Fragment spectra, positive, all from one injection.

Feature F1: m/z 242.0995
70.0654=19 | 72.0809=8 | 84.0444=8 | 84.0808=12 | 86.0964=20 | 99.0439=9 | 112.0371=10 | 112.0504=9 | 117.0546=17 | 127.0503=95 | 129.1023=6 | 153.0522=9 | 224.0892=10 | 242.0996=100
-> The ion is C9H17NNaO5+. Retention time: 35 s.

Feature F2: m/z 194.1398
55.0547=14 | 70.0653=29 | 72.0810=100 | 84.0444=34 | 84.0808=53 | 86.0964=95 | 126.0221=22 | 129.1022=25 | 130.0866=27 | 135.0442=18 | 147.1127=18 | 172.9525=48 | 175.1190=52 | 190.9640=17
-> Small ions: 86.0964 C5H12N+, 72.0810 C4H10N+. Commonly read as 86.0964 (leucine or isoleucine immonium), though other structures fit. Formula candidates: C8H20NO4+ (52% of fragment height). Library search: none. Retention time: 30 s.

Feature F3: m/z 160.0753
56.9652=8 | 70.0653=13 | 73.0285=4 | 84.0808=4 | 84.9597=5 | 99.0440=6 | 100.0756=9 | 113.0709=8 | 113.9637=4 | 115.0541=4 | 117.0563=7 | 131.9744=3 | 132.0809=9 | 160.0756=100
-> Ion C10H10NO+, likely [M+H]+ of C10H9NO; structure open. Retention time: 34 s.

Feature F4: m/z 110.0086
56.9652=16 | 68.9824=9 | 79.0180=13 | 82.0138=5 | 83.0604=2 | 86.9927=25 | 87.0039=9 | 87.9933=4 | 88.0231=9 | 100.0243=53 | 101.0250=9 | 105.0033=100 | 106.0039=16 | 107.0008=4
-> Probably not a sample metabolite as such: magnesium adduct ion, MgC3H4NO2+. Confidence 0.96. Retention time: 32 s.

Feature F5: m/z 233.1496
56.0499=8 "C3H6N+ loss of C7H15NO4" | 58.0655=4 | 72.0810=5 "C4H10N+ loss of C6H11NO4" | 74.0602=100 "C3H8NO+ loss of C7H13NO3" | 75.0635=4 | 84.0444=4 | 86.0964=29 "C5H12N+ loss of C5H9NO4" | 101.0709=6 "C4H9N2O+ loss of C6H12O3" | 132.1020=32 "C6H14NO2+ loss of C4H7NO2" | 169.1334=3 | 187.1442=26 "C9H19N2O2+ loss of CH2O2" | 188.1476=3 | 215.1389=5 "C10H19N2O3+ loss of H2O" | 233.1494=14 "C10H21N2O4+ (precursor)"
-> Ion C10H21N2O4+, likely [M+H]+ of C10H20N2O4; structure open. Confidence 0.98. Retention time: 36 s.
Possible structures for C10H20N2O4 [M+H]+ (probability): Threonylleucine, CC(C)CC(NC(=O)C(N)C(C)O)C(=O)O 0.30 | Thr-Ile, CCC(C)C(NC(=O)C(N)C(C)O)C(=O)O 0.10 | something else 0.60

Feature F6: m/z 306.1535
60.0811=8 "C3H10N+" | 70.0653=9 "C4H8N+" | 72.0810=12 "C4H10N+" | 86.0964=18 "C5H12N+" | 111.0441=63 "C6H7O2+ loss of C7H17NO5" | 155.0339=7 "C7H7O4+ loss of C6H17NO3" | 157.0132=6 "C6H5O5+ loss of C7H19NO2" | 173.1285=11 | 183.0289=19 | 185.0809=45 "C9H13O4+ loss of C4H11NO3" | 229.0704=91 "C10H13O6+ loss of C3H11NO" | 230.0739=13 | 247.0808=8 "C10H15O7+ loss of C3H9N" | 306.1537=100 "C13H24NO7+ (precursor)"
-> Ion formula probably C13H24NO7+. A better scan would help confirm this. Confidence 0.78. Retention time: 33 s.

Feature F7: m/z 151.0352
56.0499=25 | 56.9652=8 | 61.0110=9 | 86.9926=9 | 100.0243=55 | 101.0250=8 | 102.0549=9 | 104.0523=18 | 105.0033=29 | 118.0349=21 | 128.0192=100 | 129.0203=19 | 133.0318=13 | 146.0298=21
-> Probably not a sample metabolite as such: magnesium adduct ion, MgC5H7N2O2+. A better scan would help confirm this. Confidence 0.77. Retention time: 33 s.

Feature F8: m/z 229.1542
70.0654=47 "C4H8N+ loss of C7H13NO3" | 72.0810=45 "C4H10N+ loss of C7H11NO3" | 84.0444=16 "C4H6NO+ loss of C7H15NO2" | 84.0808=70 "C5H10N+ loss of C6H11NO3" | 85.0397=18 "C3H5N2O+ loss of C8H16O2" | 86.0964=72 "C5H12N+ loss of C6H9NO3" | 100.0756=15 "C5H10NO+ loss of C6H11NO2" | 116.0707=18 "C5H10NO2+ loss of C6H11NO" | 126.0914=57 "C7H12NO+ loss of C4H9NO2" | 129.1023=22 "C6H13N2O+ loss of C5H8O2" | 130.0864=14 "C6H12NO2+ loss of C5H9NO" | 142.0863=13 "C7H12NO2+ loss of C4H9NO" | 196.0605=14 | 229.1544=100 "C11H21N2O3+ (precursor)"
-> Ion C11H21N2O3+, likely [M+H]+ of C11H20N2O3; structure open. Likely class: Carboxylic acids and derivatives. Confidence 0.80. Retention time: 31 s.

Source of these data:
Source: Mus musculus
Instrument: Q-Exactive
Preparation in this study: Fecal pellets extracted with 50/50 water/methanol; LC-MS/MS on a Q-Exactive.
Setting: In chamber
Time: collection 13
Treatment: intermittent hypoxia (IHH)
Genotype: LDLR knockout
Dose: 8 weeks
Medium: high-fat diet
Latitude and longitude as deposited: 32.84 N, 117.26 W
Material: feces
Extract: 50/50 water/methanol
Cage: 1
Title: Mouse Fecal Metabolites
Keywords: Mouse, Fecal, Feces
